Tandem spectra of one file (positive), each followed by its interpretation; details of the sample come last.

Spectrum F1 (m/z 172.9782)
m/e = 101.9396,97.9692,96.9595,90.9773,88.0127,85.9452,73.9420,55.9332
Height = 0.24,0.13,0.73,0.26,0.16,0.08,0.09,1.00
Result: Likely inorganic or metal-containing ion. (p = 0.80). RT 4.2 min.

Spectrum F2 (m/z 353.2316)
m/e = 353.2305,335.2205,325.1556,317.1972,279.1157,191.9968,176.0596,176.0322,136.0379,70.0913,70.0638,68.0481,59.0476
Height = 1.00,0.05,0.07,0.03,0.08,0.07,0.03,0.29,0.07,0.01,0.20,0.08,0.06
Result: Low-mass fragments fit 70.0638 C4H8N+, 68.0481 C4H6N+. Commonly read as 70.0638 (proline immonium), though other structures fit. RT 4.0 min.

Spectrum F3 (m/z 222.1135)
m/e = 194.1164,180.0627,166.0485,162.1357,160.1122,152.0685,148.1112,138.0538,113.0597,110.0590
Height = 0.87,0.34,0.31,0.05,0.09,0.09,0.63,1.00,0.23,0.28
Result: C12H16NO3+; most likely C12H15NO3 as [M+H]+. No structure assigned. (p = 0.74). RT 4.0 min.
Assigned peaks: 110.0590: C6H8NO+; 113.0597: C6H9O2+; 138.0538: C7H8NO2+ (C5H8O lost); 148.1112: C10H14N+ (C2H2O3 lost); 166.0485: C8H8NO3+ (C4H8 lost); 194.1164: C11H16NO2+ (CO lost)
Possible structures for C12H15NO3 [M+H]+ (probability): 0.42 CCC(C)C1C(=O)OCc2ccc(C=O)n21; 0.15 CC(C)CC1C(=O)OCc2ccc(C=O)n21; 0.43 not listed

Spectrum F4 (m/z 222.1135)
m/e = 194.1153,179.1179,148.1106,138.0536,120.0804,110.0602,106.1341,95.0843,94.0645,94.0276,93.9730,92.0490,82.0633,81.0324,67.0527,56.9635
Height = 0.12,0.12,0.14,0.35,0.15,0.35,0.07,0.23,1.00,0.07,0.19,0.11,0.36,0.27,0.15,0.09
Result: C12H16NO3+; most likely C12H15NO3 as [M+H]+. No structure assigned. (p = 0.77). RT 4.0 min.
Assigned peaks: 81.0324: C5H5O+; 92.0490: C6H6N+; 94.0276: C5H4NO+; 94.0645: C6H8N+; 95.0843: C7H11+; 110.0602: C6H8NO+; 120.0804: C8H10N+; 138.0536: C7H8NO2+ (C5H8O lost); 148.1106: C10H14N+ (C2H2O3 lost); 194.1153: C11H16NO2+ (CO lost)
Possible structures for C12H15NO3 [M+H]+ (probability): 0.08 CC(C)CC1C(=O)OCc2ccc(C=O)n21; 0.03 4-(pentanoylamino)benzoic acid, CCCCC(=O)Nc1ccc(C(=O)O)cc1; 0.89 not listed

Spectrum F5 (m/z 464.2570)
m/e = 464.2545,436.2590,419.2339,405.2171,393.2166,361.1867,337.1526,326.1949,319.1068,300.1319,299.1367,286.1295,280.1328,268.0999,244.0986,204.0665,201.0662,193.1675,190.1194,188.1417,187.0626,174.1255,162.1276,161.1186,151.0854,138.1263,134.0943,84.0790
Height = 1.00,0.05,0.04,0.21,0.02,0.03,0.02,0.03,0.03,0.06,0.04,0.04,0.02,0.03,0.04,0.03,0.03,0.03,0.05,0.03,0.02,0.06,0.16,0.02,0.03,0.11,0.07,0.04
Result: Low-mass fragments fit 138.1263 C9H16N+. RT 4.3 min.

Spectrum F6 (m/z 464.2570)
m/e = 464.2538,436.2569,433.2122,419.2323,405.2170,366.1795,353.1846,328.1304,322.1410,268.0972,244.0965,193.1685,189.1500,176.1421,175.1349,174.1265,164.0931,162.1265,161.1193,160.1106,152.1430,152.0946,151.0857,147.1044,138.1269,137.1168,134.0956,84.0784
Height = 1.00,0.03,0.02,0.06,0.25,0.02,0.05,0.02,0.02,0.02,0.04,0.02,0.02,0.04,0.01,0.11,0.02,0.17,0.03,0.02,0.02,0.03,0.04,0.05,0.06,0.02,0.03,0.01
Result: C27H34N3O4+; most likely C27H33N3O4 as [M+H]+. No structure assigned. (p = 0.96). RT 4.3 min.
Assigned peaks: 134.0956: C9H12N+; 138.1269: C9H16N+; 151.0857: C8H11N2O+; 152.1430: C10H18N+; 160.1106: C11H14N+; 161.1193: C11H15N+•; 162.1265: C11H16N+; 174.1265: C12H16N+; 176.1421: C12H18N+; 193.1685: C12H21N2+; 244.0965: C14H14NO3+; 322.1410: C20H20NO3+; 353.1846: C21H25N2O3+; 366.1795: C21H24N3O3+ (C6H10O lost); 419.2323: C26H31N2O3+ (CH3NO lost); 436.2569: C26H34N3O3+ (CO lost); 464.2538: C27H34N3O4+ precursor
Possible structures for C27H33N3O4 [M+H]+ (probability): 0.29 Paraherquamide b, CN1C(=O)C23CCCN2CC12CC1(C(=O)Nc4c1ccc1c4OC=CC(C)(C)O1)C(C)(C)C2C3; 0.04 C=C1COc2ccc3c(c2OC1)NC(=O)C31CC23CN4CCCCC4(CC2C1(C)C)C(=O)N3C; 0.67 not listed

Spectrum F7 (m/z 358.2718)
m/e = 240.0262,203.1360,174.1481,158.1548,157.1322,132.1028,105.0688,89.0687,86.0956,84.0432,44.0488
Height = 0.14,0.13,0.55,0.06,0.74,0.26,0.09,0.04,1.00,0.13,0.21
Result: C18H36N3O4+; most likely C18H35N3O4 as [M+H]+. No structure assigned. (p = 0.86). RT 4.3 min.
Assigned peaks: 44.0488: C2H6N+; 84.0432: C4H6NO+; 86.0956: C5H12N+; 105.0688: C8H9+; 157.1322: C8H17N2O+; 174.1481: C9H20NO2+

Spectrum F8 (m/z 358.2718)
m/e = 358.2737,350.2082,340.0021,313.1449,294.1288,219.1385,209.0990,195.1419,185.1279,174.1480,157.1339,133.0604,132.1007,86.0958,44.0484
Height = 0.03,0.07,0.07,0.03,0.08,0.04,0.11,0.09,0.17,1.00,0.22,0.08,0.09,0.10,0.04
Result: C18H36N3O4+; most likely C18H35N3O4 as [M+H]+. No structure assigned. Likely class: Polypeptides. This scan alone may not settle the call. (p = 0.82). RT 4.3 min.
Assigned peaks: 44.0484: C2H6N+; 86.0958: C5H12N+; 132.1007: C6H14NO2+; 133.0604: C4H9N2O3+; 174.1480: C9H20NO2+; 185.1279: C9H17N2O2+

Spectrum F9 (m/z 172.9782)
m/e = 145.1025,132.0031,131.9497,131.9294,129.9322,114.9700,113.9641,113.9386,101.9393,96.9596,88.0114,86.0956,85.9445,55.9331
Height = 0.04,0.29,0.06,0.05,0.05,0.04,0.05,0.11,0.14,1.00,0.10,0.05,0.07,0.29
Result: Likely inorganic or metal-containing ion. (p = 0.80). RT 4.2 min.

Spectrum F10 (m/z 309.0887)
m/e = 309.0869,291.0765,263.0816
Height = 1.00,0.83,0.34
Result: Ion formula C17H13N2O4+; adduct and structure open. This scan alone may not settle the call. RT 4.3 min.

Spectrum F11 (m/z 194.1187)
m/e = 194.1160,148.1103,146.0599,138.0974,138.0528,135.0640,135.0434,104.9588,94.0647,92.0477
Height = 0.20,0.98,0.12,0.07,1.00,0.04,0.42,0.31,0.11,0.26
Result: C11H16NO2+; most likely C11H15NO2 as [M+H]+. No structure assigned. (p = 0.97). RT 4.0 min.
Assigned peaks: 94.0647: C6H8N+; 135.0434: C8H7O2+ (C3H9N lost); 146.0599: C9H8NO+ (C2H8O lost); 148.1103: C10H14N+ (CH2O2 lost); 194.1160: C11H16NO2+ precursor
Possible structures for C11H15NO2 [M+H]+ (probability): 0.15 Isobutamben, CC(C)COC(=O)c1ccc(N)cc1; 0.85 not listed

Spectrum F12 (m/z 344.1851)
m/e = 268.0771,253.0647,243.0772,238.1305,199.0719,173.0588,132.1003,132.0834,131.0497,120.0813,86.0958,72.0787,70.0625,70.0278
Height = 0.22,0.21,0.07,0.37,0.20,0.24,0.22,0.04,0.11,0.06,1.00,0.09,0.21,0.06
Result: Low-mass fragments fit 86.0958 C5H12N+, 70.0278 C3H4NO+. Commonly read as 86.0958 (leucine or isoleucine immonium), though other structures fit. RT 4.1 min.

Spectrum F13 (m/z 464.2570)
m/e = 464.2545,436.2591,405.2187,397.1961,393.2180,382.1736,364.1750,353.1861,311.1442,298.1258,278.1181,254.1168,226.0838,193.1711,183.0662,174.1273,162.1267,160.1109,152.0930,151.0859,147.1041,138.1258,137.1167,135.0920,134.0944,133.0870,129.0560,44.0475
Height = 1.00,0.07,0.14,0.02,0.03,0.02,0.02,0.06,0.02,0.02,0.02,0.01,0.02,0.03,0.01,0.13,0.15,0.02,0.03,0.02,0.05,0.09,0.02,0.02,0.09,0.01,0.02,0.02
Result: Low-mass fragments fit 174.1273 C12H16N+, 162.1267 C11H16N+, 160.1109 C11H14N+, 138.1258 C9H16N+. RT 4.2 min.

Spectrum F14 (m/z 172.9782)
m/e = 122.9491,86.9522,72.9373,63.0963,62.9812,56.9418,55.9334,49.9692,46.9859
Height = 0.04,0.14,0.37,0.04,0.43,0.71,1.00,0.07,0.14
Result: Likely inorganic or metal-containing ion. (p = 0.80). RT 4.2 min.

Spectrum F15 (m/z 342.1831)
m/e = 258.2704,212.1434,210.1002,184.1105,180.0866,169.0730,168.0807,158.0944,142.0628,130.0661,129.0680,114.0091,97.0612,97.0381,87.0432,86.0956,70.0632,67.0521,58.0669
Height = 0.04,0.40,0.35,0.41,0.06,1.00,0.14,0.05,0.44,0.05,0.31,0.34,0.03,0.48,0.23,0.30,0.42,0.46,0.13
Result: Low-mass fragments fit 158.0944 C11H12N+, 97.0381 C4H5N2O+, 87.0432 C4H7O2+, 86.0956 C5H12N+. Commonly read as 86.0956 (leucine or isoleucine immonium), though other structures fit. RT 4.2 min.

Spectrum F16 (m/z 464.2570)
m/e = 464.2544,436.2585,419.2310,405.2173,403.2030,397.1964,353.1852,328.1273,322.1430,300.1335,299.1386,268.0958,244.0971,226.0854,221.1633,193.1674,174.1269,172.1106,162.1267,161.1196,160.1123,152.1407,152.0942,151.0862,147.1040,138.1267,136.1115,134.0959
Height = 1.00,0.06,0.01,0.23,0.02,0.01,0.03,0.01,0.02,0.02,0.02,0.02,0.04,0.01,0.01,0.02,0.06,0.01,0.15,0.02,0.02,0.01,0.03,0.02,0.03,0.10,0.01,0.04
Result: Low-mass fragments fit 174.1269 C12H16N+, 162.1267 C11H16N+, 138.1267 C9H16N+, 136.1115 C9H14N+, 134.0959 C9H12N+. RT 4.2 min.

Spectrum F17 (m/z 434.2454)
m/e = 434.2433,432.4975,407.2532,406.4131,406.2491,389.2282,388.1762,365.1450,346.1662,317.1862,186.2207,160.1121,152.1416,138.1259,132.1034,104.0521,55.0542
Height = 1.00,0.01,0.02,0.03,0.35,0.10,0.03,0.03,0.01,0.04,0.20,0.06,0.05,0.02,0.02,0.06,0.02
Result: Best ion formula, uncertain: C26H32N3O3+. This scan alone may not settle the call. RT 4.1 min.

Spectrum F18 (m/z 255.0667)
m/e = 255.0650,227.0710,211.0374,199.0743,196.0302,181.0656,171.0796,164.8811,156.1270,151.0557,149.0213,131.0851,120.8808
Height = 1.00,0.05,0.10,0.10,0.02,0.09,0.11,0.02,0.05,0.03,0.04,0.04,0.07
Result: Best ion formula, uncertain: C15H11O4+. RT 4.1 min.

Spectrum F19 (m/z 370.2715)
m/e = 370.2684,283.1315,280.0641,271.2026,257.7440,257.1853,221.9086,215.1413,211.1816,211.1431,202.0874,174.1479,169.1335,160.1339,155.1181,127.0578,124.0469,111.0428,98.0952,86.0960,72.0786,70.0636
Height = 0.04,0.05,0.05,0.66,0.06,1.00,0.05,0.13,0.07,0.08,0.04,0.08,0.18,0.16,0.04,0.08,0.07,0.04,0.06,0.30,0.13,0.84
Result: C19H36N3O4+; most likely C19H35N3O4 as [M+H]+. No structure assigned. This scan alone may not settle the call. (p = 0.83). RT 4.0 min.
Assigned peaks: 86.0960: C5H12N+; 98.0952: C6H12N+; 111.0428: C6H7O2+; 174.1479: C9H20NO2+; 211.1431: C11H19N2O2+; 257.1853: C13H25N2O3+; 271.2026: C17H25N3+•; 370.2684: C19H36N3O4+ precursor

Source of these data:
Organism: Aspergillus christenseniae
MS platform: 6545 Q-TOF LC/MS
Run details: medium: malt extract autolysate agar (Oxoid); setting: agar plate screening; strain: IBT 22043
Project: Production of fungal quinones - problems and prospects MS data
